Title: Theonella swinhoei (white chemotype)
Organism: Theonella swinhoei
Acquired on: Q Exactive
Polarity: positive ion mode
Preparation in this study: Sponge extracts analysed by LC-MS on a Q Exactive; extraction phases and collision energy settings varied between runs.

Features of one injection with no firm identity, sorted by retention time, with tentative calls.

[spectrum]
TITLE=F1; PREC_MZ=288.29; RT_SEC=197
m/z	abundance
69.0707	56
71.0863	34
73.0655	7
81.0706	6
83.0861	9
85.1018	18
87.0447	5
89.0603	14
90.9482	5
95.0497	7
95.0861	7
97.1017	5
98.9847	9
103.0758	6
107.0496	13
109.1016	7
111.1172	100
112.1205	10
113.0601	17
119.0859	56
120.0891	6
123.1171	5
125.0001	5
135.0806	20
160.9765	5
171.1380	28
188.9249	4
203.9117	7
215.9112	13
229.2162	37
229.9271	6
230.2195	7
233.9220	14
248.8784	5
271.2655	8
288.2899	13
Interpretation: Low-mass fragments fit 103.0758 C5H11O2+, 89.0603 C4H9O2+, 87.0447 C4H7O2+, 85.1018 C6H13+, 83.0861 C6H11+, 81.0706 C6H9+, 73.0655 C4H9O+, 71.0863 C5H11+, 69.0707 C5H9+.

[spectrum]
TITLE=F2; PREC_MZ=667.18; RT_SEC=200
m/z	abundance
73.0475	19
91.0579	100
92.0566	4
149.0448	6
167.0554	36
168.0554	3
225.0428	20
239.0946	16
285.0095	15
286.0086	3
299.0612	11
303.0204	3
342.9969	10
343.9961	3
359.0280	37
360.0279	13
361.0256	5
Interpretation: Reads as siloxane background ion.

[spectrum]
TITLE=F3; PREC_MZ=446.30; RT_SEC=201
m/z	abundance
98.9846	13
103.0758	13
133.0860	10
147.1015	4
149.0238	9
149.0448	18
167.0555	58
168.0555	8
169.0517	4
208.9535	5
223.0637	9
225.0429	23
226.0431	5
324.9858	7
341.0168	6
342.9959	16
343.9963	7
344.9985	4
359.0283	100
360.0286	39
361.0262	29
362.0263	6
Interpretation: Reads as siloxane background ion.

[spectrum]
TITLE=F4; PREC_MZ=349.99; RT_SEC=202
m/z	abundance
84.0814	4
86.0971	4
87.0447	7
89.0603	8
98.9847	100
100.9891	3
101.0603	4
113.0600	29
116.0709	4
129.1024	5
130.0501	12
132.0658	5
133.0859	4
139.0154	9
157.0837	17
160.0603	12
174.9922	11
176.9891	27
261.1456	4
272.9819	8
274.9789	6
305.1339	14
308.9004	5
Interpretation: Low-mass fragments fit 132.0658 C5H10NO3+, 130.0501 C5H8NO3+, 113.0600 C6H9O2+, 89.0603 C4H9O2+, 87.0447 C4H7O2+.

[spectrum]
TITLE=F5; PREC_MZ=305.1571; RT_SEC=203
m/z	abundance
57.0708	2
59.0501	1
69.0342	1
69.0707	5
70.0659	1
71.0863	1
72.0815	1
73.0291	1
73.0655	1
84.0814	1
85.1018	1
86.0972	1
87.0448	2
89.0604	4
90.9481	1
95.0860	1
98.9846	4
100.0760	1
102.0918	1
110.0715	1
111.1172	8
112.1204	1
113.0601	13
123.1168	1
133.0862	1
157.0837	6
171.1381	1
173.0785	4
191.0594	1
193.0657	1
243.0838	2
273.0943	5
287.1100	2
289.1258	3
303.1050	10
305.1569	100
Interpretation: Low-mass fragments fit 113.0601 C6H9O2+, 111.1172 C8H15+, 110.0715 C5H8N3+, 102.0918 C5H12NO+, 100.0760 C5H10NO+, 95.0860 C7H11+, 89.0604 C4H9O2+, 87.0448 C4H7O2+, 86.0972 C5H12N+, 85.1018 C6H13+, 84.0814 C5H10N+, 73.0655 C4H9O+, 73.0291 C3H5O2+, 72.0815 C4H10N+, 71.0863 C5H11+, 70.0659 C4H8N+, 69.0707 C5H9+, 69.0342 C4H5O+, 57.0708 C4H9+. Commonly read as 89.0604 (polyethylene glycol unit), though other structures fit.

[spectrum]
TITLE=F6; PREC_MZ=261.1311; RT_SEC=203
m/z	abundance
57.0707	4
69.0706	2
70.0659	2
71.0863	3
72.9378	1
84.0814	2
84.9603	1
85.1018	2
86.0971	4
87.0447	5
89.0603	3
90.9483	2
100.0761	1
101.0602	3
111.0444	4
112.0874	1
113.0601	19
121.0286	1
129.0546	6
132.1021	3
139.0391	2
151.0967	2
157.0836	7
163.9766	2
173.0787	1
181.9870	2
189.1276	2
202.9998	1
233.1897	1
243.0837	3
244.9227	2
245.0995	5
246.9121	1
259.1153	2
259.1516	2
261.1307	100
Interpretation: Low-mass fragments fit 112.0874 C5H10N3+, 100.0761 C5H10NO+, 89.0603 C4H9O2+, 86.0971 C5H12N+, 85.1018 C6H13+, 84.0814 C5H10N+, 71.0863 C5H11+, 70.0659 C4H8N+, 69.0706 C5H9+, 57.0707 C4H9+. Commonly read as 89.0603 (polyethylene glycol unit), 86.0971 (leucine or isoleucine immonium), though other structures fit.

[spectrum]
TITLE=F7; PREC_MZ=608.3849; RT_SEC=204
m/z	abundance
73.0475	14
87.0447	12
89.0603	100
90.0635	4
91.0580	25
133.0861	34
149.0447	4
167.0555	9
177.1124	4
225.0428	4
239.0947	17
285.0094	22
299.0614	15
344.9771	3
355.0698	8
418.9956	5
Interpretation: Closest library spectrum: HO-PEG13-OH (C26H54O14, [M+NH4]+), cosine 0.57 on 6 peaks; too weak to name it. Low-mass fragments fit 89.0603 C4H9O2+, 87.0447 C4H7O2+. Commonly read as 89.0603 (polyethylene glycol unit), though other structures fit.

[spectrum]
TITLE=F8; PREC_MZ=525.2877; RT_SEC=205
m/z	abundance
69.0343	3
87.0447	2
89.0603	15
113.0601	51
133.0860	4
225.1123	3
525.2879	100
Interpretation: Low-mass fragments fit 113.0601 C6H9O2+, 89.0603 C4H9O2+, 69.0343 C4H5O+. Commonly read as 89.0603 (polyethylene glycol unit), though other structures fit.

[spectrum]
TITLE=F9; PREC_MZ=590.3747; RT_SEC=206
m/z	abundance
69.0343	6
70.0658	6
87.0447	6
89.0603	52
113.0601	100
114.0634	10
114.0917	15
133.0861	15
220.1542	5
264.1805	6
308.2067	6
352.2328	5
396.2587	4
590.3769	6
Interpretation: Low-mass fragments fit 114.0917 C6H12NO+, 113.0601 C6H9O2+, 89.0603 C4H9O2+, 87.0447 C4H7O2+, 70.0658 C4H8N+, 69.0343 C4H5O+. Commonly read as 89.0603 (polyethylene glycol unit), though other structures fit.

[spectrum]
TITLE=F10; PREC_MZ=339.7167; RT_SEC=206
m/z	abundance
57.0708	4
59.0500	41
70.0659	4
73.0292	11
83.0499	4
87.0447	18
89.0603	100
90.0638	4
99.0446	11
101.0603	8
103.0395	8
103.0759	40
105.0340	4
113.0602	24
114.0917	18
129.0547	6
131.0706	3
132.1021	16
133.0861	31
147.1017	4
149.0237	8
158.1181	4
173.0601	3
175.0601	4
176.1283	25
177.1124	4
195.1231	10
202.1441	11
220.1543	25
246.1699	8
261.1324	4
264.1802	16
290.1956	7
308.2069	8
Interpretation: Low-mass fragments fit 114.0917 C6H12NO+, 113.0602 C6H9O2+, 103.0759 C5H11O2+, 103.0395 C4H7O3+, 101.0603 C5H9O2+, 99.0446 C5H7O2+, 89.0603 C4H9O2+, 87.0447 C4H7O2+, 73.0292 C3H5O2+, 59.0500 C3H7O+. Commonly read as 89.0603 (polyethylene glycol unit), though other structures fit.

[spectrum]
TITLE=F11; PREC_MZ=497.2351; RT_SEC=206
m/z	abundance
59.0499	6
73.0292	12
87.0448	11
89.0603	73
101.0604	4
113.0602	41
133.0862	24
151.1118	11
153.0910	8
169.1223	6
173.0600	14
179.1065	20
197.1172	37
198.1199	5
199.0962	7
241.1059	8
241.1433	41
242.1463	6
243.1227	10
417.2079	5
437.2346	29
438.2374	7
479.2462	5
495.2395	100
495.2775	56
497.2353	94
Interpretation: Low-mass fragments fit 113.0602 C6H9O2+, 89.0603 C4H9O2+, 87.0448 C4H7O2+, 73.0292 C3H5O2+, 59.0499 C3H7O+. Commonly read as 89.0603 (polyethylene glycol unit), though other structures fit.

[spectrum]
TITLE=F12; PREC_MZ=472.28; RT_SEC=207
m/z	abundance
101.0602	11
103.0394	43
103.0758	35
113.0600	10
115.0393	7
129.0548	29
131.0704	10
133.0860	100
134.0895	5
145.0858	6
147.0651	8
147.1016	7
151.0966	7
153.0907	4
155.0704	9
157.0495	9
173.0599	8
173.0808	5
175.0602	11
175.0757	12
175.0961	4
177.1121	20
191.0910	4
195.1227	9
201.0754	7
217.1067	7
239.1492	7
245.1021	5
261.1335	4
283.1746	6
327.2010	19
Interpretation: Low-mass fragments fit 115.0393 C5H7O3+, 113.0600 C6H9O2+, 103.0758 C5H11O2+, 103.0394 C4H7O3+, 101.0602 C5H9O2+.

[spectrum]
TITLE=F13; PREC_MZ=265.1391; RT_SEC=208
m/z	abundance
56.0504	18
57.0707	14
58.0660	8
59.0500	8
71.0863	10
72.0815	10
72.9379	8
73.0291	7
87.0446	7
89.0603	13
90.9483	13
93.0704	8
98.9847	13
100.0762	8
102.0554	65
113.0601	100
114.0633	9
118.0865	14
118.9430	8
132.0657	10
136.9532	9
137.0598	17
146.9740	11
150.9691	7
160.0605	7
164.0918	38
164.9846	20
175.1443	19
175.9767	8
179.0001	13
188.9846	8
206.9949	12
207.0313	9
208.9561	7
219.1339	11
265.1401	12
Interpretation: Low-mass fragments fit 132.0657 C5H10NO3+, 118.0865 C5H12NO2+, 113.0601 C6H9O2+, 102.0554 C4H8NO2+, 100.0762 C5H10NO+, 93.0704 C7H9+, 89.0603 C4H9O2+, 87.0446 C4H7O2+, 73.0291 C3H5O2+, 72.0815 C4H10N+, 71.0863 C5H11+, 59.0500 C3H7O+, 58.0660 C3H8N+, 57.0707 C4H9+, 56.0504 C3H6N+.

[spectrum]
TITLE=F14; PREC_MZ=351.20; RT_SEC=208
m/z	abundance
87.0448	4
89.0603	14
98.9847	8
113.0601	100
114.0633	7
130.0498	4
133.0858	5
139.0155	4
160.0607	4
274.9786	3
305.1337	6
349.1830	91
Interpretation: Low-mass fragments fit 113.0601 C6H9O2+, 89.0603 C4H9O2+.

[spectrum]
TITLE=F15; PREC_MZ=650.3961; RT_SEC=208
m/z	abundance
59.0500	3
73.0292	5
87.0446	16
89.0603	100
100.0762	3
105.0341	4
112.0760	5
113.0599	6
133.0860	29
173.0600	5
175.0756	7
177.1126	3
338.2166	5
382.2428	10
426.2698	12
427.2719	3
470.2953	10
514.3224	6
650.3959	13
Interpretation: Low-mass fragments fit 113.0599 C6H9O2+, 89.0603 C4H9O2+, 87.0446 C4H7O2+. Commonly read as 89.0603 (polyethylene glycol unit), though other structures fit.
